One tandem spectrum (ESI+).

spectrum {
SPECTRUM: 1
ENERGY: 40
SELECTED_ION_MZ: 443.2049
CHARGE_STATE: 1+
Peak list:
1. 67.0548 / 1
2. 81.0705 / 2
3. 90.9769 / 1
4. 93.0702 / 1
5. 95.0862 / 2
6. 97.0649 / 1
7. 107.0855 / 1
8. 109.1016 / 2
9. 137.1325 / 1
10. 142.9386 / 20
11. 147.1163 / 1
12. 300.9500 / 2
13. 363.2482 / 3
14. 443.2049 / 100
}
Neutral losses: SO3 to 363.2482. Low-mass fragments fit 109.1016 C8H13+, 97.0649 C6H9O+, 95.0862 C7H11+, 81.0705 C6H9+, 67.0548 C5H7+. Ranked ion formulas (unconfirmed): C20H36KO8+, score 0.09. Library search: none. Retention 523 s.

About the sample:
Source: Triticum aestivum
Instrument: Thermo Q Exactive HF-X Orbitrap
This injection: method: positive polarity, C18; extract: 80% methanol; strain: Zhengmai 7698; material: grain; cultivar: ZM7698; sample source: wheat grains
Dataset: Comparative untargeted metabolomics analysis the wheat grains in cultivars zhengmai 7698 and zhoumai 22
